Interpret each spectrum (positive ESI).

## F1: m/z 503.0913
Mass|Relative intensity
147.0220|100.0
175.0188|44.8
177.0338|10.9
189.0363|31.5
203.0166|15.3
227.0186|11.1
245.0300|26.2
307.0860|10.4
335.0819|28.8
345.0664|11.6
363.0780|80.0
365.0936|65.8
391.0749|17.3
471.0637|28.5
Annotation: Mass differences fit CH4O to 471.0637. Ranked ion formulas (unconfirmed): C26H19N2O7S+ (score 0.33, explains 93%). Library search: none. Observed at 3.4 min.

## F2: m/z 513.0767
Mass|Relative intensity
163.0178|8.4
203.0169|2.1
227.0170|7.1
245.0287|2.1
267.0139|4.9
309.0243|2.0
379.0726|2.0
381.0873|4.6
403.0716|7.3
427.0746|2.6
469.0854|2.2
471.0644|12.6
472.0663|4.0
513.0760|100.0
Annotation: Mass differences fit C2H2O to 471.0644, CO2 to 469.0854, C3H2O3 to 427.0746. Ranked ion formulas (unconfirmed): C22H22N2NaO7S2+ (score 0.17, explains 94%). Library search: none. Observed at 3.4 min.

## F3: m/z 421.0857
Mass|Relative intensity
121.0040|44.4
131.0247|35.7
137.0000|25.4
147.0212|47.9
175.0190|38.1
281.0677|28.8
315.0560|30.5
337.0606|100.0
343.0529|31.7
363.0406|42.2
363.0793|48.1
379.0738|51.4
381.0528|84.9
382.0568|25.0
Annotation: Mass differences fit C2H2O to 379.0738. No formula scored well. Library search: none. Observed at 3.5 min.

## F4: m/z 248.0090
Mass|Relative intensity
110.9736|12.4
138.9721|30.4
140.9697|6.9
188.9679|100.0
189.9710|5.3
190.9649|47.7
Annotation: Likely inorganic or metal-containing ion. Confidence 0.80. Observed at 3.7 min.

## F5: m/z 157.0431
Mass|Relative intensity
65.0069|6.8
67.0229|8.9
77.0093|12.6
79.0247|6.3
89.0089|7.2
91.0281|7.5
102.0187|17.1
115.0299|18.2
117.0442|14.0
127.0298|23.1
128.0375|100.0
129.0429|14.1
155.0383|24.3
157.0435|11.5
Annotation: No formula scored well. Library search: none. Observed at 3.8 min.

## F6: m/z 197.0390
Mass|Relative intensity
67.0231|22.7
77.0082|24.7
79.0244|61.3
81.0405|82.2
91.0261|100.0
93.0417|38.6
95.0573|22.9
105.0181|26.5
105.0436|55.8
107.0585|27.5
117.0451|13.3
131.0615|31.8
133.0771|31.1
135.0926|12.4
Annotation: Fragments with one fitting formula: 117.0451 C7H5N2+. No formula scored well. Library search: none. Observed at 3.8 min.

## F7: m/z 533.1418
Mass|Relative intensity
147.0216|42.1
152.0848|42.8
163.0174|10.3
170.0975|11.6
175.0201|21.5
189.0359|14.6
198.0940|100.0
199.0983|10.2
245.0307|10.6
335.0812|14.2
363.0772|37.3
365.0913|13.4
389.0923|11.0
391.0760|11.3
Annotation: Ion formula probably C28H26ClN4O3S+. Confidence 0.58. Observed at 3.9 min.
Annotated peaks: 365.0913 C23H13N2O3+; 198.0940 C10H16NOS+; 175.0201 C8H5N3S+•; 152.0848 C4H14N3OS+

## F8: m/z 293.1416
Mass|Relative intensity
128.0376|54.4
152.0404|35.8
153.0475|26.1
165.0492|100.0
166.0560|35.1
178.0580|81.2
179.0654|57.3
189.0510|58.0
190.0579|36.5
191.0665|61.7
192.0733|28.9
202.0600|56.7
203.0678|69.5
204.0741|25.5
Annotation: No formula scored well. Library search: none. Observed at 3.9 min.

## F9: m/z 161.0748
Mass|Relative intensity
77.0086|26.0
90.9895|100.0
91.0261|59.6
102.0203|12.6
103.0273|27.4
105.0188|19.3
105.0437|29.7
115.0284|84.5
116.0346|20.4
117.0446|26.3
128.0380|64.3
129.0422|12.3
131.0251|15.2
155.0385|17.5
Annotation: No formula scored well. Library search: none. Observed at 4.2 min.

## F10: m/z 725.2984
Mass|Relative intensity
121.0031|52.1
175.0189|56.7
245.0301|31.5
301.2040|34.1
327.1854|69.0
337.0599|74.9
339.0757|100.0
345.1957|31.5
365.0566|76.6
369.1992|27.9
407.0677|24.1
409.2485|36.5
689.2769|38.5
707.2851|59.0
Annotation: Mass differences fit H2O to 707.2851, 2 H2O to 689.2769. No formula scored well. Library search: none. Observed at 4.4 min.

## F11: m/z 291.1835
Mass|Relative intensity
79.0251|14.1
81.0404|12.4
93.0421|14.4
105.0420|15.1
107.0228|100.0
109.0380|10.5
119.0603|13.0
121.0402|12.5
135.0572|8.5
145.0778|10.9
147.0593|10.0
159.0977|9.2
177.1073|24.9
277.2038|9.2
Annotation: Fragments with one fitting formula: 119.0603 C7H7N2+. No formula scored well. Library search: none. Observed at 4.4 min.

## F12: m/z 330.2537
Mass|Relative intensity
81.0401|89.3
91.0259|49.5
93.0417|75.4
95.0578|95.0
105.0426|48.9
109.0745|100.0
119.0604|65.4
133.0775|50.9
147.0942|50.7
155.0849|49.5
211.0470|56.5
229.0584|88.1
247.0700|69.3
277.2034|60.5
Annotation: Fragments with one fitting formula: 155.0849 C12H11+, 119.0604 C7H7N2+. No formula scored well. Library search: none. Observed at 4.5 min.

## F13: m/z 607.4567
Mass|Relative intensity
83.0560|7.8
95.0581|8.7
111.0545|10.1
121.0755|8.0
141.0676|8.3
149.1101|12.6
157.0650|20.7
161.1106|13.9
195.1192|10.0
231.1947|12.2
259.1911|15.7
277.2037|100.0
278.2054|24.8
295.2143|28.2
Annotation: Fragments with one fitting formula: 121.0755 C7H9N2+, 111.0545 C5H7N2O+. No formula scored well. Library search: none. Observed at 4.6 min.

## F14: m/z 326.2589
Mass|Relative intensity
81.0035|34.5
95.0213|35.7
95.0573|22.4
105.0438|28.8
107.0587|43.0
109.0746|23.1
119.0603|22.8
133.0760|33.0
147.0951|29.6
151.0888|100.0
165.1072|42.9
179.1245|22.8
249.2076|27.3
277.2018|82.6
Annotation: Fragments with one fitting formula: 133.0760 C8H9N2+, 119.0603 C7H7N2+. No formula scored well. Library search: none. Observed at 5.8 min.

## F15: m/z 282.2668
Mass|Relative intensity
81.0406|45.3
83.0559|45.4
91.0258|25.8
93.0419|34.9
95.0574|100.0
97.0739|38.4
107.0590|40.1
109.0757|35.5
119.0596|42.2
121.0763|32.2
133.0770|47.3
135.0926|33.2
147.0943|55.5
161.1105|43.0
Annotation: Fragments with one fitting formula: 109.0757 C6H9N2+. No formula scored well. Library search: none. Observed at 6.0 min.

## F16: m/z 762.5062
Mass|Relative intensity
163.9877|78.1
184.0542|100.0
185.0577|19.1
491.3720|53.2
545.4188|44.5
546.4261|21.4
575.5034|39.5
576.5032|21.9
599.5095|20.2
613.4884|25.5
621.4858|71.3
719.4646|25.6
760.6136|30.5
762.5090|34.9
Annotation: Ion formula probably C41H74NNaO8P+. Confidence 0.69. Observed at 6.2 min.
Annotated peaks: 762.5090 C41H74NNaO8P+ (precursor); 719.4646 C39H69NaO8P+ (loss of C2H5N)

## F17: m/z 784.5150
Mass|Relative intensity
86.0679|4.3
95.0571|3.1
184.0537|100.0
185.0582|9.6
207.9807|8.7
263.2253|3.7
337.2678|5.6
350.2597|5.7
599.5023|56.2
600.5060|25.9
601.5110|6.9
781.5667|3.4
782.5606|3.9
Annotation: Ion formula probably C40H76NNaO10P+. Another ion of the same compound would help confirm this. Observed at 6.8 min.

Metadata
Source given for the study: Several mushrooms species
Mass spectrometer: impact HD
Study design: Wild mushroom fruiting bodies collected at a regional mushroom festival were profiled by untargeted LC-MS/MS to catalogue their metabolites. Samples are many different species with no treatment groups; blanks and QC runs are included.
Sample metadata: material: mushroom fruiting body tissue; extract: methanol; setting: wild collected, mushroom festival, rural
Project: Mount Pisgah Mushrooms 2019 Samples
Accession: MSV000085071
